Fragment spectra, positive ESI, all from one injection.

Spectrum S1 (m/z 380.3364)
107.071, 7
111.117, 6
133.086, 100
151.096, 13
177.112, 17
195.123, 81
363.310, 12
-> Small ions: 151.096 C6H15O4+, 133.086 C6H13O3+, 111.117 C8H15+, 107.071 C4H11O3+. Often a marker: 133.086 (polyethylene glycol unit); isomers are possible. Formula: undetermined. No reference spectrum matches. Elutes at 5.6 min.

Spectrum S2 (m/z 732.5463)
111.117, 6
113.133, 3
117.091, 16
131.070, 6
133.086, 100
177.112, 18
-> Small ions: 133.086 C6H13O3+, 131.070 C6H11O3+, 117.091 C6H13O2+, 111.117 C8H15+. Often a marker: 133.086 (polyethylene glycol unit); isomers are possible. Formula: undetermined. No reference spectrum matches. Elutes at 5.7 min.

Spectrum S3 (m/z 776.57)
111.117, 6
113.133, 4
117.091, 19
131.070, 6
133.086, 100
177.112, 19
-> Small ions: 133.086 C6H13O3+, 131.070 C6H11O3+, 117.091 C6H13O2+, 111.117 C8H15+. Often a marker: 133.086 (polyethylene glycol unit); isomers are possible. Formula: undetermined. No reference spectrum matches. Elutes at 5.7 min.

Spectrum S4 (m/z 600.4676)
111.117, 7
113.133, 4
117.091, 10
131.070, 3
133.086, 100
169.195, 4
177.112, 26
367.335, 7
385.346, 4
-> Small ions: 133.086 C6H13O3+, 117.091 C6H13O2+, 111.117 C8H15+. Often a marker: 133.086 (polyethylene glycol unit); isomers are possible. Formula: undetermined. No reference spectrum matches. Elutes at 5.8 min.

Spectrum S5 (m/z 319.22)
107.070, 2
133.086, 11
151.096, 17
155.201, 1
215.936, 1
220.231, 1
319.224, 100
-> Small ions: 107.070 C4H11O3+. Formula: undetermined. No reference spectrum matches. Elutes at 5.8 min.

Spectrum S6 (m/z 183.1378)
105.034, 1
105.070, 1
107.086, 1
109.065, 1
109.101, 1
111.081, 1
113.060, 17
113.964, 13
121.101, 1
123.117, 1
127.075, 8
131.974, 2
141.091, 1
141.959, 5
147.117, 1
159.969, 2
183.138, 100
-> Small ions: 141.091 C8H13O2+, 127.075 C7H11O2+, 123.117 C9H15+, 113.060 C6H9O2+, 111.081 C7H11O+, 109.065 C7H9O+, 107.086 C8H11+. Formula: undetermined. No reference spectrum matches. Elutes at 5.8 min.

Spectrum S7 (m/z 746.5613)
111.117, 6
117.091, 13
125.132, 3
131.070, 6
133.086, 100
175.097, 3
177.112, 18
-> Small ions: 133.086 C6H13O3+, 131.070 C6H11O3+, 117.091 C6H13O2+, 111.117 C8H15+. Often a marker: 133.086 (polyethylene glycol unit); isomers are possible. Formula: undetermined. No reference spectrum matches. Elutes at 5.8 min.

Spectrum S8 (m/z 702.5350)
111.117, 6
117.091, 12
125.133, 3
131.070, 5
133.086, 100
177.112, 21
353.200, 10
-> Small ions: 133.086 C6H13O3+, 131.070 C6H11O3+, 117.091 C6H13O2+, 111.117 C8H15+. Often a marker: 133.086 (polyethylene glycol unit); isomers are possible. Formula: undetermined. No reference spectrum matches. Elutes at 5.8 min.

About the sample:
Organisms in the study include: Homo sapiens, Felis catus
Acquired on: qExactive
Method: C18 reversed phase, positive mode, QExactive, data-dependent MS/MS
Extract: 70% methanol swab extract
Study: Fermentation Festival Samples GNPS
Repository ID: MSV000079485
